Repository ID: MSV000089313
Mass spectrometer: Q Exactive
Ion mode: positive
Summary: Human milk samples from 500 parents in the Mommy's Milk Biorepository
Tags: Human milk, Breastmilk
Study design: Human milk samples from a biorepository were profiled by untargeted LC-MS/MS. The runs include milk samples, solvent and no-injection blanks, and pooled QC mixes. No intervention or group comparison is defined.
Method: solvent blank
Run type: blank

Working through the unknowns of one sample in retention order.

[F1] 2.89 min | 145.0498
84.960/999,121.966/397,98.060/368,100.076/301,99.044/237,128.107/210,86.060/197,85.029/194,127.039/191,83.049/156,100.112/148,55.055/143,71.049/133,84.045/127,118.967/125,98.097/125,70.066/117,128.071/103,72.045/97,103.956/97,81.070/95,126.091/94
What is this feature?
Losses from the precursor: H2O to 127.039, CH2O2 to 99.044, C2H4O2 to 85.029, C2H2O3 to 71.049. Fragments with one fitting formula: 127.039 C6H7O3+, 99.044 C5H7O2+, 85.029 C4H5O2+, 84.045 C4H6NO+, 83.049 C5H7O+, 72.045 C3H6NO+, 71.049 C4H7O+.

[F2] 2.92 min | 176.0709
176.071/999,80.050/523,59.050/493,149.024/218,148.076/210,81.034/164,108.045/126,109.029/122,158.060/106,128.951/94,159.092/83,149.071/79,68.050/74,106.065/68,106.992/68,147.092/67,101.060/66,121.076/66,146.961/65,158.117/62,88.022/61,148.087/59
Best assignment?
Ion C10H10NO2+, likely [M+H]+ of C10H9NO2; structure open.

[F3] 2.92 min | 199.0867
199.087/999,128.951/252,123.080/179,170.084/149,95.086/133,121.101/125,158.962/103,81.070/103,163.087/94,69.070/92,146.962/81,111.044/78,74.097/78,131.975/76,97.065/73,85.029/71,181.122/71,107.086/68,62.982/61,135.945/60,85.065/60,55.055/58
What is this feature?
Tentative composition C12H11N2O+. This scan alone may not settle the call.

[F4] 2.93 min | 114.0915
114.091/999 <precursor>,71.029/130,96.081/65 <C6H10N+ (loss of H2O)>,86.060/62 <C4H8NO+ (loss of C2H4)>,69.070/59 <C5H9+ (loss of CH3NO)>,79.055/43 <C6H7+ (loss of H2O + NH3)>,72.937/40,70.065/32 <C4H8N+ (loss of C2H4O)>,68.050/28 <C4H6N+ (loss of C2H6O)>,97.065/26 <C6H9O+ (loss of NH3)>,58.066/25 <C3H8N+ (loss of C3H4O)>,80.035/25,72.081/24 <C4H10N+ (loss of C2H2O)>,69.034/19 <C4H5O+ (loss of C2H7N)>,96.044/17,71.050/16 <C4H7O+ (loss of C2H5N)>,72.028/16,87.044/15,72.045/15 <C3H6NO+ (loss of C3H6)>,55.055/14 <C4H7+ (loss of C2H5NO)>,90.948/14,97.028/14
What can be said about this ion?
Ion C6H12NO+, likely [M+H]+ of C6H11NO; structure open.
Possible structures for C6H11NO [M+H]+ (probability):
- Caprolactam, OC1=NCCCCC1 13%
- 3-iminohexan-2-one, CCCC(=N)C(C)=O 5%
- not listed 82%

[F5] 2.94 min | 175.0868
175.087/999 <precursor>,80.050/646 <C5H6N+ (loss of C5H5NO)>,108.044/221 <C6H6NO+ (loss of C4H5N)>,148.076/198 <C9H10NO+ (loss of HCN)>,81.034/191 <C5H5O+ (loss of C5H6N2)>,59.050/189 <C3H7O+ (loss of C7H4N2)>,97.065/127 <C6H9O+ (loss of C4H2N2)>,149.024/105,126.055/104,128.951/90,57.070/81,58.066/72,68.050/69 <C4H6N+ (loss of C6H5NO)>,109.029/66,94.029/57 <C5H4NO+ (loss of C5H7N)>,95.086/57,132.081/53 <C9H10N+ (loss of HNCO)>,113.060/52,71.049/47 <C4H7O+ (loss of C6H4N2)>,100.947/41,64.898/38,53.931/35
What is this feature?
Ion C10H11N2O+, likely [M+H]+ of C10H10N2O; structure open.
Possible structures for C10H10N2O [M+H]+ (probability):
- 5-(1H-pyrrol-2-ylmethyl)-1H-pyrrole-2-carbaldehyde, O=Cc1ccc(Cc2ccc[nH]2)[nH]1 32%
- 1,2-bis(1H-pyrrol-2-yl)ethanone, O=C(Cc1ccc[nH]1)c1ccc[nH]1 5%
- not listed 63%

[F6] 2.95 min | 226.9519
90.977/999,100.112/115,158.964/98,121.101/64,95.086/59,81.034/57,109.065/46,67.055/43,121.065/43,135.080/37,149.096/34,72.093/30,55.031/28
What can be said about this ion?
Likely salt cluster ion: C3H3O6Na4+.

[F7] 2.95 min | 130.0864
130.086/999 <precursor>,84.081/826 <C5H10N+ (loss of CH2O2)>,88.953/582,112.076/524 <C6H10NO+ (loss of H2O)>,102.091/351 <C5H12NO+ (loss of CO)>,112.112/287,86.060/242 <C4H8NO+ (loss of C2H4O)>,84.045/185 <C4H6NO+ (loss of C2H6O)>,85.065/131 <C5H9O+ (loss of CH3NO)>,57.034/127 <C3H5O+ (loss of C3H7NO)>,88.112/127,97.008/126,56.050/114 <C3H6N+ (loss of C3H6O2)>,88.076/101 <C4H10NO+ (loss of C2H2O)>,57.070/98 <C4H9+ (loss of C2H3NO2)>,60.045/93 <C2H6NO+ (loss of C4H6O)>,71.050/91 <C4H7O+ (loss of C2H5NO)>,74.097/87 <C4H12N+ (loss of C2O2)>,113.060/86 <C6H9O2+ (loss of NH3)>,101.107/85,113.964/85,70.066/81 <C4H8N+ (loss of C2H4O2)>
Annotation?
Ion C6H12NO2+, likely [M+H]+ of C6H11NO2; structure open.

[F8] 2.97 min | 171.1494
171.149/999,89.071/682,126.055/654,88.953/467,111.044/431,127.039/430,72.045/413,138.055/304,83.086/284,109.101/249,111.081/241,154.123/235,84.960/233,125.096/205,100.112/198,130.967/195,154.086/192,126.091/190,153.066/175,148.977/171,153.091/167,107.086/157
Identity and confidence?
Ion C9H19N2O+, likely [M+H]+ of C9H18N2O; structure open.

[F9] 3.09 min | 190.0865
190.087/999 <precursor>,162.076/464,108.044/426 <C6H6NO+ (loss of C5H6O)>,94.065/399 <C6H8N+ (loss of C5H4O2)>,81.034/368 <C5H5O+ (loss of C6H7NO)>,116.071/320,73.029/285 <C3H5O2+ (loss of C8H7N)>,128.019/280,162.091/218 <C10H12NO+ (loss of CO)>,96.044/200 <C5H6NO+ (loss of C6H6O)>,173.071/194,164.071/176 <C9H10NO2+ (loss of C2H2)>,122.060/170 <C7H8NO+ (loss of C4H4O)>,137.133/140,131.086/133 <C10H11+ (loss of CHNO2)>,99.044/117 <C5H7O2+ (loss of C6H5N)>,144.066/114,82.065/113 <C5H8N+ (loss of C6H4O2)>,162.113/110,109.101/110,72.045/108 <C3H6NO+ (loss of C8H6O)>,148.076/106 <C9H10NO+ (loss of C2H2O)>
Which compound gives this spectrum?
Tentative composition C11H12NO2+.

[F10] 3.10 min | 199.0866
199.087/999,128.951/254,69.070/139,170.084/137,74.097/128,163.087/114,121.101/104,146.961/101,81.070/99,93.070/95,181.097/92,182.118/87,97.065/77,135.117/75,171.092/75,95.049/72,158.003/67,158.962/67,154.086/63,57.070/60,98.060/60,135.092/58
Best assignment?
Tentative composition C12H11N2O+. This scan alone may not settle the call.

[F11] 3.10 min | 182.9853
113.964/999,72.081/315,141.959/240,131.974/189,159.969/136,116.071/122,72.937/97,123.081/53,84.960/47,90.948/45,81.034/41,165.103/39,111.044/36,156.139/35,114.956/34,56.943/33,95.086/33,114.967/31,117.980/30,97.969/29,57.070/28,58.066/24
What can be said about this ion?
Likely iron adduct ion: FeC5H7N2O2+.

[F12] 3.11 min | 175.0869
175.087/999 <precursor>,80.050/459 <C5H6N+ (loss of C5H5NO)>,148.076/306 <C9H10NO+ (loss of HCN)>,81.034/292 <C5H5O+ (loss of C5H6N2)>,108.044/211 <C6H6NO+ (loss of C4H5N)>,128.951/141,68.050/128 <C4H6N+ (loss of C6H5NO)>,126.055/124,97.065/113 <C6H9O+ (loss of C4H2N2)>,149.024/100,158.081/81,133.076/76 <C8H9N2+ (loss of C2H2O)>,156.102/65,73.029/61,103.070/55,72.002/54,151.124/52
Best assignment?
Tentative composition C10H11N2O+.

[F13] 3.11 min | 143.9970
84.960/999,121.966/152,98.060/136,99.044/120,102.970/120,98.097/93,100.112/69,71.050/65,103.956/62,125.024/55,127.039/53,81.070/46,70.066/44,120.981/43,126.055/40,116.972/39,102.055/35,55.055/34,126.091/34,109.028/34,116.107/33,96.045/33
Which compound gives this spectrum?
Reads as inorganic or metal-containing ion. This scan alone may not settle the call.

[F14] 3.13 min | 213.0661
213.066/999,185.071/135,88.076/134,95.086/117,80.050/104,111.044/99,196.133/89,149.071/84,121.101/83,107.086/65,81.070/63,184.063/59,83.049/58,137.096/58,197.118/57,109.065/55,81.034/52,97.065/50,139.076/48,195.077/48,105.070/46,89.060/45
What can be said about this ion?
Tentative composition C12H9N2O2+.

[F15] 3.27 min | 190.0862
190.086/999 <precursor>,162.076/477,108.045/457 <C6H6NO+ (loss of C5H6O)>,73.029/415 <C3H5O2+ (loss of C8H7N)>,116.071/383,94.065/336 <C6H8N+ (loss of C5H4O2)>,81.034/306 <C5H5O+ (loss of C6H7NO)>,96.044/281 <C5H6NO+ (loss of C6H6O)>,128.019/268,122.060/179 <C7H8NO+ (loss of C4H4O)>,59.050/157 <C3H7O+ (loss of C8H5NO)>,98.060/152 <C5H8NO+ (loss of C6H4O)>,81.070/142 <C6H9+ (loss of C5H3NO2)>,84.044/142 <C4H6NO+ (loss of C7H6O)>,173.071/135,146.060/134 <C9H8NO+ (loss of C2H4O)>,148.076/111 <C9H10NO+ (loss of C2H2O)>,57.070/109,167.995/105,65.965/82
Which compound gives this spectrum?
Tentative composition C11H12NO2+.

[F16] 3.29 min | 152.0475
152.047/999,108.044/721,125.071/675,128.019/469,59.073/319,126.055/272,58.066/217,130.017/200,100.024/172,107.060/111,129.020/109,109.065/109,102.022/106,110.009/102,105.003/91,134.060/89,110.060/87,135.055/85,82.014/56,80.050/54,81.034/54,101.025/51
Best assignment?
Tentative composition C6H11KNO+. Another ion of the same compound would help confirm this. Much of the strong signal is not assigned to this ion.

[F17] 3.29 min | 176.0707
176.071/999 <precursor>,80.050/451 <C5H6N+ (loss of C5H4O2)>,149.023/215,148.076/176 <C9H10NO+ (loss of CO)>,108.045/115 <C6H6NO+ (loss of C4H4O)>,81.034/114 <C5H5O+ (loss of C5H5NO)>,126.055/93 <C6H8NO2+ (loss of C4H2)>,149.071/89,141.091/75,159.092/71,109.029/70 <C6H5O2+ (loss of C4H5N)>,120.081/66 <C8H10N+ (loss of C2O2)>,148.088/60,135.055/58,58.066/56,97.065/54,149.059/53,72.887/47,78.881/46,51.919/43,58.989/36
What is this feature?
Tentative composition C10H10NO2+.

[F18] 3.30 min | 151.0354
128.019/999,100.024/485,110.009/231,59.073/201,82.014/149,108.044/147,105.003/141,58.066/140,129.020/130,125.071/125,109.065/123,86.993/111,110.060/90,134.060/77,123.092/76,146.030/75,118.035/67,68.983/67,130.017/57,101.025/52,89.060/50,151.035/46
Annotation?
Likely magnesium adduct ion: MgC5H7N2O2+. This scan alone may not settle the call.

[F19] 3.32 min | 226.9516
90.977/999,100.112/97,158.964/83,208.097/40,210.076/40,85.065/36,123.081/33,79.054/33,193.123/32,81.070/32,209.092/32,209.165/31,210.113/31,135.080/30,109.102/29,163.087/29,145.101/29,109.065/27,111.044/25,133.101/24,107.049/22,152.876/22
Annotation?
Likely salt cluster ion: C3H3O6Na4+.

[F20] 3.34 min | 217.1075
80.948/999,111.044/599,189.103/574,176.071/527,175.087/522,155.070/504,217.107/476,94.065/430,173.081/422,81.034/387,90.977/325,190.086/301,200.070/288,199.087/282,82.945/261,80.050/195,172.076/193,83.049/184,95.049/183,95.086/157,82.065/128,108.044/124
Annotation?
Tentative composition C10H17O5+. This scan alone may not settle the call. Much of the strong signal is not assigned to this ion.

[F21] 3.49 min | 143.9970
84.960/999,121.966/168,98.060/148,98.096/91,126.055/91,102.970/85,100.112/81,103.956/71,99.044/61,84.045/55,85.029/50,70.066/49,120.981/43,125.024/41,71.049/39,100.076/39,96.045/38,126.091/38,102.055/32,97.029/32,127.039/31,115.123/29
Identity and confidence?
Reads as inorganic or metal-containing ion. This scan alone may not settle the call.

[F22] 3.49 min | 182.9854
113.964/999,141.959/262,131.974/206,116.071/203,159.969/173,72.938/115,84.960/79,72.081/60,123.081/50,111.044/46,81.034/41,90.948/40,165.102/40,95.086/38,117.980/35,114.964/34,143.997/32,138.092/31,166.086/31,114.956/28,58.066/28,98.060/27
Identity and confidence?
Reads as inorganic or metal-containing ion.
